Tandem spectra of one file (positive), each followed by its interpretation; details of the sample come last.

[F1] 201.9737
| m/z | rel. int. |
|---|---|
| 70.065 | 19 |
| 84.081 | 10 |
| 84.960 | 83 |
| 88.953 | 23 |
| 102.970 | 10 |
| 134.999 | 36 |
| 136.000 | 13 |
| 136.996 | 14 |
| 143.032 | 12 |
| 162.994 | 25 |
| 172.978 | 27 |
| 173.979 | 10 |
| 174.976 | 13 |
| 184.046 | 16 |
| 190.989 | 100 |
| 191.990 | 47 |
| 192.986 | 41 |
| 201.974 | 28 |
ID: Probably not a sample metabolite as such: calcium adduct ion, CaC9H5NCl+. Elutes at 12 s.

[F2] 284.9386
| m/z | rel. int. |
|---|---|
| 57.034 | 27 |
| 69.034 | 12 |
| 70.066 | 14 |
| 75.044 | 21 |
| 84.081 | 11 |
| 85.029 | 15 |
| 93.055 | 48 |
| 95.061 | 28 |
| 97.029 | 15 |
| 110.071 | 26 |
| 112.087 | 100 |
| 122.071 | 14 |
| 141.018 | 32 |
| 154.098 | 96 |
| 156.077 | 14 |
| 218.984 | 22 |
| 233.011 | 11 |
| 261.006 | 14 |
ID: Likely inorganic or metal-containing ion. This scan alone may not settle the call. Elutes at 14 s.

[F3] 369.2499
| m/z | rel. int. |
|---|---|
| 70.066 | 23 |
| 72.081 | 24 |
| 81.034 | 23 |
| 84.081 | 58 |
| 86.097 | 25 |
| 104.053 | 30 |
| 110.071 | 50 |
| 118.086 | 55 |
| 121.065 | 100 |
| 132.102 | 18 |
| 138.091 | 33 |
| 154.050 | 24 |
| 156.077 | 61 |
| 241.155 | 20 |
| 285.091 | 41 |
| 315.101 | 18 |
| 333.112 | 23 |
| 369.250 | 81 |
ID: Formula candidates: C18H33N4O4+ (score 0.38, explains 78%). Low-mass fragments fit 156.077 C6H10N3O2+, 154.050 C7H8NO3+, 138.091 C8H12NO+, 132.102 C6H14NO2+, 121.065 C8H9O+, 118.086 C5H12NO2+, 110.071 C5H8N3+, 86.097 C5H12N+, 84.081 C5H10N+, 81.034 C5H5O+, 72.081 C4H10N+, 70.066 C4H8N+. Commonly read as 110.071 (histidine immonium), 86.097 (leucine or isoleucine immonium), 84.081 (lysine or pipecolate immonium), though other structures fit. Elutes at 19 s.

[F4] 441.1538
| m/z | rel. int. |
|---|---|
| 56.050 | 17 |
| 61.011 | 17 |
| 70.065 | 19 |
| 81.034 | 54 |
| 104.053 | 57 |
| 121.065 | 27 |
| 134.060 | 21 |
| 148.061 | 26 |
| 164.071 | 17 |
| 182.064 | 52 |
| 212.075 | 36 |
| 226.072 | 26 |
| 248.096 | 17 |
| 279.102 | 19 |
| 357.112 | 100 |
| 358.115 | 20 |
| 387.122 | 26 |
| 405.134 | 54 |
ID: Ion C16H29N2O10S+, likely [M+H]+ of C16H28N2O10S; structure open. Elutes at 21 s.
Structure candidates for C16H28N2O10S [M+H]+, most likely first: CSCCC(NCC(=O)C(O)C(O)C(O)CO)C(=O)NC(CCC(=O)O)C(=O)O (in silico) 0.19; not listed 0.81
Peak formulas, by exact mass: 56.050 C3H6N+; 61.011 C2H5S+; 70.065 C4H8N+; 81.034 C5H5O+; 104.053 C4H10NS+; 121.065 C8H9O+; 134.060 C8H8NO+; 148.061 C5H10NO4+; 164.071 C9H10NO2+; 182.064 C9H12NOS+; 212.075 C10H14NO2S+; 226.072 C10H12NO5+; 248.096 C10H18NO4S+ (loss of C6H11NO6); 279.102 C10H19N2O5S+ (loss of C6H10O5); 357.112 C15H21N2O6S+ (loss of CH8O4); 387.122 C16H23N2O7S+ (loss of 3 H2O); 405.134 C16H25N2O8S+ (loss of 2 H2O)

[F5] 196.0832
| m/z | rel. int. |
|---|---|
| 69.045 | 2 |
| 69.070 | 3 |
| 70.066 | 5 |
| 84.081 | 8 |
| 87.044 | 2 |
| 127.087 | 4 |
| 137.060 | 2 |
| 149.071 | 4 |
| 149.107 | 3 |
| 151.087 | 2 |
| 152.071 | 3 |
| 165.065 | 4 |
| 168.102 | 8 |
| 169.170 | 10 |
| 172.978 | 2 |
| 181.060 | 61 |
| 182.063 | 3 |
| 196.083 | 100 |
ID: Ion C7H10N5O2+, likely [M+H]+ of C7H9N5O2; structure open. This scan alone may not settle the call. Elutes at 28 s.
Structure candidates for C7H9N5O2 [M+H]+, most likely first: 8-Aminotheophylline, Cn1c(=O)c2[nH]c(N)nc2n(C)c1=O 0.15; 6-amino-2-methoxy-7-methyl-9H-purin-8-one, COc1nc(N)c2c(n1)[nH]c(=O)n2C 0.09; 2-amino-6-methoxy-9-methyl-7H-purin-8-one, COc1nc(N)nc2c1[nH]c(=O)n2C 0.05; 5,7-dimethoxy-[1,2,4]triazolo[1,5-a]pyrimidin-2-amine, COc1cc(OC)n2nc(N)nc2n1 0.03; not listed 0.68
Peak formulas, by exact mass: 70.066 C4H8N+ (loss of C3H2N4O2); 84.081 C5H10N+ (loss of C2N4O2); 181.060 C6H7N5O2+•; 196.083 precursor

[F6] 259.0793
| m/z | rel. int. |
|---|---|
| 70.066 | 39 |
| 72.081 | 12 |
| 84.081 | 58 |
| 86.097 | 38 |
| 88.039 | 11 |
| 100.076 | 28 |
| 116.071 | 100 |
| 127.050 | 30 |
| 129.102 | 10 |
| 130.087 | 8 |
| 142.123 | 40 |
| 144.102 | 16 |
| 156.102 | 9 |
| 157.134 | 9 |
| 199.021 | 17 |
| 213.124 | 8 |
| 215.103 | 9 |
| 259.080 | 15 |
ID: Low-mass fragments fit 127.050 C5H7N2O2+, 116.071 C5H10NO2+, 100.076 C5H10NO+, 88.039 C3H6NO2+, 84.081 C5H10N+, 72.081 C4H10N+, 70.066 C4H8N+. Commonly read as 84.081 (lysine or pipecolate immonium), 70.066 (proline immonium), though other structures fit. Elutes at 29 s.

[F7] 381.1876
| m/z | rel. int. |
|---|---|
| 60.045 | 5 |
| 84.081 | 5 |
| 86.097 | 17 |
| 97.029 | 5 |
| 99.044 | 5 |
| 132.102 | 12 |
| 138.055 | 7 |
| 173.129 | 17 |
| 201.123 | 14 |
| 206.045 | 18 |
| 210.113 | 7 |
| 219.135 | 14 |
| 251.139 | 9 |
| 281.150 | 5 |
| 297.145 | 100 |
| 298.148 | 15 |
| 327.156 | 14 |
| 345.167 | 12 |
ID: Ion C15H29N2O9+, likely [M+H]+ of C15H28N2O9; structure open. Elutes at 33 s.
Peak formulas, by exact mass: 60.045 C2H6NO+; 84.081 C5H10N+; 86.097 C5H12N+; 97.029 C5H5O2+; 99.044 C5H7O2+; 132.102 C6H14NO2+; 138.055 C7H8NO2+; 173.129 C8H17N2O2+; 201.123 C9H17N2O3+ (loss of C6H12O6); 206.045 C10H8NO4+ (loss of C5H21NO5); 219.135 C9H19N2O4+ (loss of C6H10O5); 251.139 C13H19N2O3+ (loss of C2H10O6); 281.150 C14H21N2O4+ (loss of CH8O5); 297.145 C14H21N2O5+ (loss of CH8O4); 327.156 C15H23N2O6+ (loss of 3 H2O); 345.167 C15H25N2O7+ (loss of 2 H2O)

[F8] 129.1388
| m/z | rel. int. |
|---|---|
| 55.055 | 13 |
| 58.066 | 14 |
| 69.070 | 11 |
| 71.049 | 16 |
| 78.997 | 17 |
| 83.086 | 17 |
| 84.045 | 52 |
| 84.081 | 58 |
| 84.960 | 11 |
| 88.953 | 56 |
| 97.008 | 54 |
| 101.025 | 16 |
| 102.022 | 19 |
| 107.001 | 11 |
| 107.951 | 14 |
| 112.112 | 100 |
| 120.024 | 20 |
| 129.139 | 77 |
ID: Ion C7H17N2+, likely [M+H]+ of C7H16N2; structure open. Elutes at 38 s.

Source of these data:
Sample origin: Mus musculus
MS platform: Q Exactive
Preparation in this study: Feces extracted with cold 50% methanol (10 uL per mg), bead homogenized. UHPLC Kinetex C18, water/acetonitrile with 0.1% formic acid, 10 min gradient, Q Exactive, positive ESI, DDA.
Material: feces
Method: C18 positive mode DDA Q Exactive
Dataset: Maternal Infant Mouse Antibiotics
